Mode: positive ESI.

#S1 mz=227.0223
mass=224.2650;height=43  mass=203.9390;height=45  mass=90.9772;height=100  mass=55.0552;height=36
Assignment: Likely inorganic or metal-containing ion. (p = 0.80). Elutes at 302 s.

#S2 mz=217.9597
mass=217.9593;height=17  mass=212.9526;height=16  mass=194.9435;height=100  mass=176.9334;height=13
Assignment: Likely inorganic or metal-containing ion. (p = 0.80). Elutes at 295 s.

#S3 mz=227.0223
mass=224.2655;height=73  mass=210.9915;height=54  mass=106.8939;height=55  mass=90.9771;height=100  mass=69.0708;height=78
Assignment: Likely inorganic or metal-containing ion. This scan alone may not settle the call. (p = 0.78). Elutes at 296 s.

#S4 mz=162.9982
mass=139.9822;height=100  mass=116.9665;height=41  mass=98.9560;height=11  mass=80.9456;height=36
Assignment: Likely inorganic or metal-containing ion. (p = 0.80). Elutes at 302 s.

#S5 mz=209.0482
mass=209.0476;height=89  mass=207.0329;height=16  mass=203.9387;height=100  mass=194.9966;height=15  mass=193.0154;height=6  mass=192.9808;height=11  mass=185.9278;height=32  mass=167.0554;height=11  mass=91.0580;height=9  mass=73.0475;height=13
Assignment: Likely inorganic or metal-containing ion. This scan alone may not settle the call. (p = 0.78). Elutes at 300 s.

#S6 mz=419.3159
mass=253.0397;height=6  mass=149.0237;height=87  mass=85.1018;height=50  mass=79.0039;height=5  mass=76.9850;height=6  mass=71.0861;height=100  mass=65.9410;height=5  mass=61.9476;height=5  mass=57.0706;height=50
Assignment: Formula candidates: C26H43O4+ (58% of fragment height). If right, neutral C26H42O4, [M+H]+. If C26H43O4+: main product ions: 149.0237 C8H5O3+, 85.1018 C6H13+, 71.0861 C5H11+, 57.0706 C4H9+. Elutes at 302 s.

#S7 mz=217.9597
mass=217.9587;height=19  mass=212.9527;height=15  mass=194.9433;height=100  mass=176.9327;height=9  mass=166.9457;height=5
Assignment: Likely inorganic or metal-containing ion. (p = 0.80). Elutes at 301 s.

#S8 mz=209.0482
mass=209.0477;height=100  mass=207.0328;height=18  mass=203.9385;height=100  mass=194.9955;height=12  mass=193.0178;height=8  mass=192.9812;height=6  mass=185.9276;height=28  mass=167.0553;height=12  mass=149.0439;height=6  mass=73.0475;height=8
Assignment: Likely inorganic or metal-containing ion. This scan alone may not settle the call. (p = 0.78). Elutes at 295 s.

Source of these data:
Sample origin: Synechococcus elongatus PCC 6301
Acquired on: Q Exactive HF
Setting: shaking flask culture
Extract: 80% methanol
Material: cell pellet
Data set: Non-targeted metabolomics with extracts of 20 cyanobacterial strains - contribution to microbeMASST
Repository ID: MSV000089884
